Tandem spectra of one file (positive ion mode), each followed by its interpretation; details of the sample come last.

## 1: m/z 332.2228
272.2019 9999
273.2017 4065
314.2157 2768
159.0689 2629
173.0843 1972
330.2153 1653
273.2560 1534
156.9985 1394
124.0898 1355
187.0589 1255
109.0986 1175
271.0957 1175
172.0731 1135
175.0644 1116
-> Ion formula C20H30NO3+; adduct and structure open. Much of the strong signal is not assigned to this ion. Retention 374 s.

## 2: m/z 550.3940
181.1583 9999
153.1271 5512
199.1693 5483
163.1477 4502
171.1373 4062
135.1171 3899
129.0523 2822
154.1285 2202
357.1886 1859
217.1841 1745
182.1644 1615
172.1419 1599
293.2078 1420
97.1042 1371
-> Ion formula probably C28H56NO9+. This ion alone may not settle the call. Confidence 0.71. Retention 495 s.
Fragment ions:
  m/z 135.1171 C10H15+
  m/z 153.1271 C10H17O+
  m/z 163.1477 C12H19+
  m/z 171.1373 C10H19O2+
  m/z 181.1583 C12H21O+
  m/z 199.1693 C12H23O2+

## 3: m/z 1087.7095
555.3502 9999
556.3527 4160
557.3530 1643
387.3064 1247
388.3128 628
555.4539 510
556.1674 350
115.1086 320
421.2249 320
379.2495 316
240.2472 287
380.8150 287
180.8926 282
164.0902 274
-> Ion formula probably C56H104NaO18+. Much of the strong signal is not assigned to this ion. Retention 496 s.

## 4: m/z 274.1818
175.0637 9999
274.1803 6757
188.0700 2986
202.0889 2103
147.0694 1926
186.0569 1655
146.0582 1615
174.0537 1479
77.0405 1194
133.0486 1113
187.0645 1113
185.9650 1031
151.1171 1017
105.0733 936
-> Ion formula probably C17H24NO2+. Confidence 0.56. Retention 508 s.
Fragment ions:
  m/z 174.0537 C10H8NO2+
  m/z 175.0637 C10H9NO2+•
  m/z 188.0700 C11H10NO2+ loss of C6H14
  m/z 274.1803 precursor

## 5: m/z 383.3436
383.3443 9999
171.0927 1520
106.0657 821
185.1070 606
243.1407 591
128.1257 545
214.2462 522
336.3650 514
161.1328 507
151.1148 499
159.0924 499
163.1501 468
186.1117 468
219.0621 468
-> Fragments with one fitting formula: 161.1328 C12H17+, 106.0657 C7H8N+. Tentative formulas, best first: C26H43N2+ (34% of fragment height). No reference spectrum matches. Retention 747 s.

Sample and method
Organism: Pseudomonas aeruginosa
Acquired on: maXis
Strain: PAO1
Treatment: no bicarbonate (control)
Project: Bicarbonate and Pseudomonas 3D
Tags: 3D Microbial culture
